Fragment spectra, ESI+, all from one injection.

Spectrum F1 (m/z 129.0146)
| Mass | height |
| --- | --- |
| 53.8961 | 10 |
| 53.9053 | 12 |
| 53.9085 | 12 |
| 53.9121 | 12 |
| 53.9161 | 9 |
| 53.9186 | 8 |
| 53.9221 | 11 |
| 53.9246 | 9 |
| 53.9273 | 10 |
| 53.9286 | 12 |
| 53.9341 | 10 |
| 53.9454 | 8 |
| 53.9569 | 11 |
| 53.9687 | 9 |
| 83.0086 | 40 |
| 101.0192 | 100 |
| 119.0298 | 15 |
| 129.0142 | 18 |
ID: Reads as inorganic or metal-containing ion. Elutes at 54 s.

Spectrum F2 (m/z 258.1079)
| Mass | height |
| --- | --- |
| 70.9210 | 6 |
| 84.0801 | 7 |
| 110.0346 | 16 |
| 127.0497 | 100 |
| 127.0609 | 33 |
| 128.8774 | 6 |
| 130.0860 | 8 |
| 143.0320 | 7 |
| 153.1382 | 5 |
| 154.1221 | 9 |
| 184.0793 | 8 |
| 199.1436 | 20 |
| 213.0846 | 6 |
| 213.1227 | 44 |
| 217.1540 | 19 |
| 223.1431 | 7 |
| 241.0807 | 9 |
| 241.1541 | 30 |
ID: Ion C10H16N3O5+, likely [M+H]+ of C10H15N3O5; structure open. Elutes at 61 s.

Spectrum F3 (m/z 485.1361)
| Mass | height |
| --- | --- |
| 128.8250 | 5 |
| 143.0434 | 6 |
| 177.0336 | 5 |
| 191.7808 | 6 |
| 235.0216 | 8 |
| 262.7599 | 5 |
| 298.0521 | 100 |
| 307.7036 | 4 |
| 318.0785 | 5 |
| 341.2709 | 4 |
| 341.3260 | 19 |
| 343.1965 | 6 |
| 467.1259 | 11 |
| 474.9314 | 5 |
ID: Neutral losses: H2O to 467.1259. Tentative formulas, best first: C16H29N4O9S2+ (score 0.12, explains 49%). Elutes at 77 s.

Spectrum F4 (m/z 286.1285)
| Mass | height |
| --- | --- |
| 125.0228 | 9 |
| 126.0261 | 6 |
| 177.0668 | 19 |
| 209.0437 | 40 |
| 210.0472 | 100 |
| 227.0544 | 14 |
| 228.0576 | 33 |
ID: Neutral losses: C3H9N to 227.0544. Elutes at 87 s.

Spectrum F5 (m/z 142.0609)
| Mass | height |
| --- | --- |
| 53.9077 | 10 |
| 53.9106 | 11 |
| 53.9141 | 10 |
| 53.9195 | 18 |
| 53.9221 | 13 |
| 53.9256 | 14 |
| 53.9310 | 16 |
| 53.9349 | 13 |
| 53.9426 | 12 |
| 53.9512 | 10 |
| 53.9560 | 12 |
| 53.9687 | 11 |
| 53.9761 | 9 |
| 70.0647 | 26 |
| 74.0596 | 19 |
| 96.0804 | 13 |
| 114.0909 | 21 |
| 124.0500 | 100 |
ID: Neutral losses: H2O to 124.0500. Ion C5H8N3O2+, likely [M+H]+ of C5H7N3O2; structure open. Much of the strong signal is not assigned to this ion. Elutes at 97 s.

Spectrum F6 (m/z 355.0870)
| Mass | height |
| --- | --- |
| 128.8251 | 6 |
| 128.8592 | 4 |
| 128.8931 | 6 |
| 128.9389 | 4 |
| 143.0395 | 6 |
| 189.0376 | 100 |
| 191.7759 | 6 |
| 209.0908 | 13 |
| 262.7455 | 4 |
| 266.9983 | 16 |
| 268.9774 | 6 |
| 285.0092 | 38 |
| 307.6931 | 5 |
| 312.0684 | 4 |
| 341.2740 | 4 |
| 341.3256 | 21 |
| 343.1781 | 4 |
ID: Tentative formulas, best first: C16H20ClN2O3S+ (score 0.18, explains 51%). Elutes at 106 s.

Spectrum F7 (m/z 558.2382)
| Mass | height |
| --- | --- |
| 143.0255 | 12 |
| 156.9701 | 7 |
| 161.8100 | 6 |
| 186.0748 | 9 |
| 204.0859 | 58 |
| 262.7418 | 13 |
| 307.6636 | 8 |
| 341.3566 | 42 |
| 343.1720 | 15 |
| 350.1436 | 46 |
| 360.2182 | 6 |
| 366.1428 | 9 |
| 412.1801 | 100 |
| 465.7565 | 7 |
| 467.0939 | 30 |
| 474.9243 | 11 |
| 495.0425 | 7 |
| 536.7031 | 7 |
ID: Neutral losses: C6H10O4 to 412.1801. Best ion formula, uncertain: C22H40NO15+. This scan alone may not settle the call. Elutes at 112 s.
Ranked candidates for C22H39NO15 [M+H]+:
COC1C(CO)OC(OC2C(O)C(CO)OC(O)C2NC(C)=O)C(OC2OC(C)C(O)C(O)C2OC)C1O, p=10%
COCC1OC(OC2C(NC(C)=O)C(O)OC(CO)C2OC2OC(C)C(O)C(O)C2O)C(O)C(O)C1OC, p=5%
something else, p=85%

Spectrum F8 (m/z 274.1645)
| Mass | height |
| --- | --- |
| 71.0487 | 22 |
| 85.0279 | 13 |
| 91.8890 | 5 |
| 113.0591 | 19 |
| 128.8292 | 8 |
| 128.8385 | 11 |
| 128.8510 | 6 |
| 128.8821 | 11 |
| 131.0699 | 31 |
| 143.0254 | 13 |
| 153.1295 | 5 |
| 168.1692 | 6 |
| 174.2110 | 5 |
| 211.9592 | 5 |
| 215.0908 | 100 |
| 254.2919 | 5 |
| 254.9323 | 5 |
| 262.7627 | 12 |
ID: Neutral losses: C3H9N to 215.0908. Best ion formula, uncertain: C13H24NO5+. This scan alone may not settle the call. Elutes at 157 s.

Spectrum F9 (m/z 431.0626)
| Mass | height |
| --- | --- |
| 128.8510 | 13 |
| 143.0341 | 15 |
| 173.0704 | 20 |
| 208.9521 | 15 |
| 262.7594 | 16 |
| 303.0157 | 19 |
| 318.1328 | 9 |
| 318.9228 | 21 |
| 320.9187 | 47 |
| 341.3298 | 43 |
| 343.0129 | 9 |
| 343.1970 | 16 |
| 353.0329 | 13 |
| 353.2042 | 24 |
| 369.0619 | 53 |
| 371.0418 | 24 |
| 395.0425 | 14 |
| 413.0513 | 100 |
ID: Neutral losses: H2O to 413.0513, C2H4O2 to 371.0418. Elutes at 243 s.

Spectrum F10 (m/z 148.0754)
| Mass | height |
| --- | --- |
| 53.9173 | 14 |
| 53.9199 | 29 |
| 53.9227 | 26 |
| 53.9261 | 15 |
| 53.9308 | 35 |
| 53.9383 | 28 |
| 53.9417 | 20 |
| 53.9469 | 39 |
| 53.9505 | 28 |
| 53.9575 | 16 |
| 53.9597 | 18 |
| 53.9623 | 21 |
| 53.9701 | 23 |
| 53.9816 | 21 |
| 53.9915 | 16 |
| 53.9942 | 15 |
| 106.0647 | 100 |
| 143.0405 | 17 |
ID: Neutral losses: C2H2O to 106.0647. Ion C9H10NO+, likely [M+H]+ of C9H9NO; structure open. Much of the strong signal is not assigned to this ion. Elutes at 248 s.

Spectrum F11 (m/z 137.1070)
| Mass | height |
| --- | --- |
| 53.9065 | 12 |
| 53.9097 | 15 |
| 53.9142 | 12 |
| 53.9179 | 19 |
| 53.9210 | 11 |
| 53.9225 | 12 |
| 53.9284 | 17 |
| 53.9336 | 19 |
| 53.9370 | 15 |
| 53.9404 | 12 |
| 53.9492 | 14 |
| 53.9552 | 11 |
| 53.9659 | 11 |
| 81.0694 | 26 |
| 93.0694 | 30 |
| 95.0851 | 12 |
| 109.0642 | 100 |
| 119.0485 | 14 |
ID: Fragments: 95.0851 C7H11+, 93.0694 C7H9+, 81.0694 C6H9+. Best ion formula, uncertain: C8H13N2+. Much of the strong signal is not assigned to this ion. Elutes at 271 s.

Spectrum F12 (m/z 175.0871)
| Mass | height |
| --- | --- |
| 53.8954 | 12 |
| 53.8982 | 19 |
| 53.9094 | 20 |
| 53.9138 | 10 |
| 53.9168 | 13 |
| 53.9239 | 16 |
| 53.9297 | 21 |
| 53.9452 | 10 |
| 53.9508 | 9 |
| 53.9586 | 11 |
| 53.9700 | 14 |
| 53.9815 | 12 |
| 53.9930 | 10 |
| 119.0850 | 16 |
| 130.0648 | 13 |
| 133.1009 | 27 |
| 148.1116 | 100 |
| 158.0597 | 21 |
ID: Neutral losses: NH3 to 158.0597, CH3NO to 130.0648. Best ion formula, uncertain: C10H11N2O+. May be an in-source fragment. Much of the strong signal is not assigned to this ion. Elutes at 297 s.

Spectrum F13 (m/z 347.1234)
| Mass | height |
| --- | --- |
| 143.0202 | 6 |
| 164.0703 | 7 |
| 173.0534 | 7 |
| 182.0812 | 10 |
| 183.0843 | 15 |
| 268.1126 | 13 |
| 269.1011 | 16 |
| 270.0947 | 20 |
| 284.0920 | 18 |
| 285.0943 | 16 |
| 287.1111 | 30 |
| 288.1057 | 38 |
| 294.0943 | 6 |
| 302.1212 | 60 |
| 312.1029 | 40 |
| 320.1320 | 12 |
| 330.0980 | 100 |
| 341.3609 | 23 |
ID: Best ion formula, uncertain: C17H19N2O6+. Much of the strong signal is not assigned to this ion. Elutes at 297 s.

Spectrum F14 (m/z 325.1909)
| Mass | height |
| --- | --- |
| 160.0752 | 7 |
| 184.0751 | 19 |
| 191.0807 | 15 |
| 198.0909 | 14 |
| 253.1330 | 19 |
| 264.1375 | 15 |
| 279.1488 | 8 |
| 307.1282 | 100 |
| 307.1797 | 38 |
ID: Neutral losses: H2O to 307.1797. Fragment formulas: 307.1797 C20H23N2O+, 253.1330 C16H17N2O+, 191.0807 C10H11N2O2+, 184.0751 C12H10NO+. Ion formula C20H25N2O2+; adduct and structure open. Elutes at 301 s.

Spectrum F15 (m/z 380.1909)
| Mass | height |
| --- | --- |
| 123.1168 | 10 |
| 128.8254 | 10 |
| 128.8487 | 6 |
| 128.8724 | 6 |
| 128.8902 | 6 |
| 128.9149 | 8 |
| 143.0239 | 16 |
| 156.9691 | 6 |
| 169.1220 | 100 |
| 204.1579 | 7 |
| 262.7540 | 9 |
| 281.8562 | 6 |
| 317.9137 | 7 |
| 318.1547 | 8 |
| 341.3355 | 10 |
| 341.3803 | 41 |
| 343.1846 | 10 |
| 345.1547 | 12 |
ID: No confident match or formula. Elutes at 301 s.

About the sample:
Organism or sample type: Homo sapiens
MS platform: LTQ Orbitrap
Sample metadata: material: urine; method: positive ionization, DDA, LTQ Orbitrap; time: 0 min; treatment: blueberry (Vaccinium corymbosum) supplement
Study: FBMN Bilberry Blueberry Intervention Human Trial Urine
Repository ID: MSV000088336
